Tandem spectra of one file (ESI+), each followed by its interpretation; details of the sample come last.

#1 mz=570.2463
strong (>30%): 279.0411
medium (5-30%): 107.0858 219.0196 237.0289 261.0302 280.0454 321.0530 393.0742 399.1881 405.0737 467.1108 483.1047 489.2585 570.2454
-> Low-mass fragments fit 107.0858 C8H11+. Formula: undetermined. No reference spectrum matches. RT 4.8 min.

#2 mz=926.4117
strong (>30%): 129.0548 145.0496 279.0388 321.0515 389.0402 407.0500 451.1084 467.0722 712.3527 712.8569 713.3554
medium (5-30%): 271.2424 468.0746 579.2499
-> Low-mass fragments fit 129.0548 C6H9O3+. Formula: undetermined. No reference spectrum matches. RT 5.4 min.

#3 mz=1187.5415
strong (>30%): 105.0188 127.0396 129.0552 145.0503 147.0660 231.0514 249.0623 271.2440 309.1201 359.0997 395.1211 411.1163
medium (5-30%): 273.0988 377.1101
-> Low-mass fragments fit 129.0552 C6H9O3+, 127.0396 C6H7O3+, 105.0188 C3H5O4+. Formula: undetermined. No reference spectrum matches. RT 4.8 min.

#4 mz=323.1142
strong (>30%): 145.0283 [C9H5O2+] 177.0556 [C10H9O3+]
medium (5-30%): 117.0338 [C8H5O+] 149.0600 [C9H9O2+] 178.0600
-> Tentatively COc1cc(C=CC(=O)OC2C(C)OC(O)C(O)C2O)ccc1O or a related isomer (C16H20O8, [M+H-H2O]+). Class: Cinnamic acids and derivatives. RT 5.3 min.
Chance of each structure for C16H20O8 [M+H-H2O]+: COc1cc(C=CC(=O)OC2C(C)OC(O)C(O)C2O)ccc1O 0.40; COc1cc(C=CC(=O)OC2C(O)C(C)OC(O)C2O)ccc1O 0.06; COc1cc(C=CC(=O)OC2C(O)OC(C)C(O)C2O)ccc1O 0.06; none of these 0.48

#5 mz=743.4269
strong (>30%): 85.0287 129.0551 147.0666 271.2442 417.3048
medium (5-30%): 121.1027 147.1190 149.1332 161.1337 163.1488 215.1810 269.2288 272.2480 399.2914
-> Low-mass fragments fit 163.1488 C12H19+, 149.1332 C11H17+, 129.0551 C6H9O3+, 85.0287 C4H5O2+. Formula: undetermined. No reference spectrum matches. RT 5.1 min.

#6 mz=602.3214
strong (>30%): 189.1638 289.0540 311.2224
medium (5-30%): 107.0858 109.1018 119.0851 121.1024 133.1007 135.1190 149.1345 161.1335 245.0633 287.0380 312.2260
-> Low-mass fragments fit 133.1007 C10H13+, 119.0851 C9H11+, 109.1018 C8H13+, 107.0858 C8H11+. Formula: undetermined. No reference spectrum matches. RT 5.3 min.

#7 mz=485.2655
strong (>30%): 148.9973 [C2H7NaO4P+] 337.2751 [C21H37O3+]
medium (5-30%): 95.0841 109.1020 [C8H13+] 223.0293 321.2422 [C20H33O3+] 322.2411 338.2743 359.2591 483.3006
weak (<5%): 97.1013 [C7H13+] 147.1109 167.0076 [C2H9NaO5P+] 377.2722
-> Tentatively CCCCCC=CCC=CCCCCCCCC(=O)OCC(O)COP(=O)(O)OCC or a related isomer (C23H43O7P, [M+Na]+). Class: Glycerophospholipids. RT 7.5 min.
Chance of each structure for C23H43O7P [M+Na]+: CCCCCC=CCC=CCCCCCCCC(=O)OCC(O)COP(=O)(O)OCC 0.35; CCCCCC=CCC=CCCCCCCCC(=O)OCC(O)COP(=O)(OC)OC (in silico) 0.07; none of these 0.58

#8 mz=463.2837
strong (>30%): 337.2749 [C21H37O3+]
medium (5-30%): 95.0855 [C7H11+] 98.9842 [H4O4P+] 109.1022 [C8H13+] 127.0152 [C2H8O4P+] 155.0115 183.0408 [C5H12O5P+] 201.0515 [C5H14O6P+] 338.2782
weak (<5%): 81.0700 [C6H9+] 123.1163 [C9H15+] 137.1324 [C10H17+] 263.2366 [C18H31O+]
-> Tentatively CCCCCC=CCC=CCCCCCCCC(=O)OCC(O)COP(=O)(O)OCC or a related isomer (C23H43O7P, [M+H]+). Class: Glycerophospholipids. RT 7.5 min.
Chance of each structure for C23H43O7P [M+H]+: CCCCCC=CCC=CCCCCCCCC(=O)OCC(O)COP(=O)(O)OCC 0.41; CCCCCC=CCC=CCCCCCCCC(=O)OC(CO)COP(=O)(O)OCC (in silico) 0.05; none of these 0.54

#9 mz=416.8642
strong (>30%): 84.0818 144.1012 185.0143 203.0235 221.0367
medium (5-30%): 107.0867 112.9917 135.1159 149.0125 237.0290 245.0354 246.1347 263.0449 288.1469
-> Low-mass fragments fit 135.1159 C10H15+. Formula: undetermined. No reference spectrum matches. RT 4.8 min.

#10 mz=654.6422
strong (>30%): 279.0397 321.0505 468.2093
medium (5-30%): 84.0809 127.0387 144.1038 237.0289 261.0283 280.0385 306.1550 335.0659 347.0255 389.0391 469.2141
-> Best ion formula, uncertain: C41H84NO4+. This spectrum alone may not be enough to confirm it. Much of the strong signal is not assigned to this ion. RT 5.5 min.

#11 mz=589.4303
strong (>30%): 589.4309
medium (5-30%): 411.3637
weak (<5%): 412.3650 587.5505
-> Ion formula C30H62NaO9+; adduct and structure open. Another ion of the same compound would help confirm this. RT 8.5 min.

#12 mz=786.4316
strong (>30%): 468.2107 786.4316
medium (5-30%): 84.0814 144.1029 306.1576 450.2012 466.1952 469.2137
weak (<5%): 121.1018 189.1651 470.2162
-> Low-mass fragments fit 144.1029 C7H14NO2+, 84.0814 C5H10N+. Formula: undetermined. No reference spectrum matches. RT 4.7 min.

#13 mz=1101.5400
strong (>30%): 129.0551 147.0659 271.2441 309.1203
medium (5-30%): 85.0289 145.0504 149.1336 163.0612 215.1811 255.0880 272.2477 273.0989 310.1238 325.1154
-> Best ion formula, uncertain: C50H85O26+. A better scan would help confirm this. RT 4.8 min.

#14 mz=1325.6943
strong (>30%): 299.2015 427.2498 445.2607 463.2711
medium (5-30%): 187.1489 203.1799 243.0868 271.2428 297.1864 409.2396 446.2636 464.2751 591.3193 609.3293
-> Formula: undetermined. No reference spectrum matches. RT 5.4 min.

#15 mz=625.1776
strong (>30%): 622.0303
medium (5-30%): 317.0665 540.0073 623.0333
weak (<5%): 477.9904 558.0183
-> Ion formula C28H33O16+; adduct and structure open. Much of the strong signal is not assigned to this ion. RT 4.0 min.

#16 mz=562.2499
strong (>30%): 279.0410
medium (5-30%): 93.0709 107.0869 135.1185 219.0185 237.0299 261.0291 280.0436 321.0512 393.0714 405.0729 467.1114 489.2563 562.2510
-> Formula: undetermined. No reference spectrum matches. RT 5.0 min.

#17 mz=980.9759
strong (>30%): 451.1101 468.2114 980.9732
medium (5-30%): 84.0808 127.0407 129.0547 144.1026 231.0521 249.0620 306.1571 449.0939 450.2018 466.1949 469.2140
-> Low-mass fragments fit 144.1026 C7H14NO2+, 84.0808 C5H10N+. Formula: undetermined. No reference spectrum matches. RT 5.3 min.

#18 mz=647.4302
strong (>30%): 521.4220 [C32H57O5+] 522.4244
medium (5-30%): 149.1325 [C11H17+] 167.1439 [C11H19O+] 183.0414 [C5H12O5P+] 241.1805 [C14H25O3+] 263.2365 [C18H31O+] 337.2754 [C21H37O3+] 523.4267
weak (<5%): 259.1909 [C14H27O4+]
-> Likely formula C34H63O9P ([M+H]+, ion C34H64O9P+). RT 9.1 min.
Chance of each structure for C34H63O9P [M+H]+: CCCCCC=CCC=CCCCCCCCC(=O)OC(COC(=O)CCCCCCCCCCO)COP(=O)(O)OCC (in silico) 0.11; CCCCCC=CCC=CCCCCCCCC(=O)OCC(COP(=O)(O)OCC)OC(=O)CCCCCCCCCCO (in silico) 0.05; none of these 0.84

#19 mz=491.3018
strong (>30%): 147.0444 [C9H7O2+]
medium (5-30%): 148.0483 165.0548 [C9H9O3+] 327.2547 [C19H35O4+]
weak (<5%): 119.0499 [C8H7O+] 328.2573
-> Likely formula C28H42O7 ([M+H]+, ion C28H43O7+). RT 6.1 min.

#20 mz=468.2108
strong (>30%): 84.0813 [C5H10N+] 468.2106 [precursor]
medium (5-30%): 144.1022 [C7H14NO2+] 288.1459 [C13H22NO6+] 432.1867 [C19H30NO10+ (2 H2O lost)] 450.2001 451.2030
weak (<5%): 82.0660 [C5H8N+] 85.0286 [C4H5O2+] 85.0837 127.0396 [C6H7O3+] 145.0510 270.1359 306.1552 [C13H24NO7+]
-> Best ion formula, uncertain: C19H34NO12+. RT 4.8 min.

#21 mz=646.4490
strong (>30%): 184.1691 [C11H22NO+] 240.1974 258.2094 520.4378 [C32H58NO4+] 521.4414 646.4454 [precursor]
medium (5-30%): 155.0136 184.0747 [C12H10NO+] 185.1737 222.1850 [C14H24NO+] 241.2021 337.1077 337.2786 517.3937
-> Tentatively the lipid PC 26:2 (C34H64NO8P, [M+H]+). RT 8.0 min.

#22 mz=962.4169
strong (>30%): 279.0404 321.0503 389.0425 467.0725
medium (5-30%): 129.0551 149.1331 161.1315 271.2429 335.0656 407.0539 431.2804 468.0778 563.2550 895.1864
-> Low-mass fragments fit 149.1331 C11H17+, 129.0551 C6H9O3+. Formula: undetermined. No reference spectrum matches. RT 6.0 min.

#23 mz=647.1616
strong (>30%): 331.1015 645.2745 647.1599 [precursor]
medium (5-30%): 147.0462 207.0660 [C11H11O4+] 230.1039 260.1414 [C16H20O3+•] 277.1674 317.0670 [C16H13O7+] 337.1042 [C18H18NaO5+] 338.0440 339.0488 382.2250 400.2369
-> Tentatively COc1c(-c2ccc(O)c(O)c2)oc2cc(OC3OC(COC4OC(C)C(O)C(O)C4O)C(O)C(O)C3O)cc(O)c2c1=O or a related isomer (C28H32O16, [M+Na]+). Class: Flavonoids. A better scan would help confirm this. RT 4.0 min.

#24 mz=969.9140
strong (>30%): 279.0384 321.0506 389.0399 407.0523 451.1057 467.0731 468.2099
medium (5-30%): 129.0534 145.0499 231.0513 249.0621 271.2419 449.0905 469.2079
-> Formula: undetermined. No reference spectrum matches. RT 5.5 min.

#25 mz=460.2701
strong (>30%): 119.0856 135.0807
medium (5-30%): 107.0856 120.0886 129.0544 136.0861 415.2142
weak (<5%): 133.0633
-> Low-mass fragments fit 135.0807 C9H11O+, 119.0856 C9H11+, 107.0856 C8H11+. Formula: undetermined. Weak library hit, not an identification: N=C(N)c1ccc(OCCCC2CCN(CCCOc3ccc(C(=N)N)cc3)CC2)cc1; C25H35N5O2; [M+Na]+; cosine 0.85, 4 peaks. RT 6.3 min.

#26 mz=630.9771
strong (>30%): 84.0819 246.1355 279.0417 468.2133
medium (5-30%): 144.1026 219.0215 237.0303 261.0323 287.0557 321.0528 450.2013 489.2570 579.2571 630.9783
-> Low-mass fragments fit 144.1026 C7H14NO2+. Formula: undetermined. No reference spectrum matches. RT 5.2 min.

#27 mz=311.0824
strong (>30%): 108.0449 [C6H6NO+] 156.0120 [C6H6NO2S+] 156.0774 [C6H10N3O2+]
medium (5-30%): 92.0500 [C6H6N+] 154.0623 [C8H10O3+•] 155.0694 [C8H11O3+] 157.0807 173.0598 218.0241 [C6H8N3O4S+ (C6H7N lost)] 245.1046 [C12H13N4O2+ (H2O2S lost)] 311.0824 [precursor]
weak (<5%): 230.0807
-> [M+H]+ of C12H14N4O4S, probably Sulfadimethoxine, COc1cc(NS(=O)(=O)c2ccc(N)cc2)nc(OC)n1. Class: Benzene and substituted derivatives. RT 4.4 min.
Chance of each structure for C12H14N4O4S [M+H]+: Sulfadimethoxine, COc1cc(NS(=O)(=O)c2ccc(N)cc2)nc(OC)n1 0.79; sulphamoprine, COc1cc(OC)nc(NS(=O)(=O)c2ccc(N)cc2)n1 0.09; Sulfadoxine, COc1ncnc(NS(=O)(=O)c2ccc(N)cc2)c1OC 0.05; none of these 0.07

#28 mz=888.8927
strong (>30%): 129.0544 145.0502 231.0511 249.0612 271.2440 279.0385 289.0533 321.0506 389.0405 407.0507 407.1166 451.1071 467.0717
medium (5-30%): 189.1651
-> Formula: undetermined. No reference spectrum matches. RT 5.7 min.

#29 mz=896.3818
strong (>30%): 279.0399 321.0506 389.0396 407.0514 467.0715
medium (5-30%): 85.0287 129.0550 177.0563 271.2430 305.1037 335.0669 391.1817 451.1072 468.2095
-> Low-mass fragments fit 129.0550 C6H9O3+, 85.0287 C4H5O2+. Formula: undetermined. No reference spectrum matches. RT 5.3 min.

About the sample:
Source given for the study: food metagenome
MS platform: maXis
Setting: food
Material: pepperonchini
Method: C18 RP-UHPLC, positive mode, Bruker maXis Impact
Food type: Pepper_hot_chili_raw
Extract: ethanol
Dataset: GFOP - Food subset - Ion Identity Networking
Keywords: GFOP, Food, FoodOmics, untargeted metabolomics
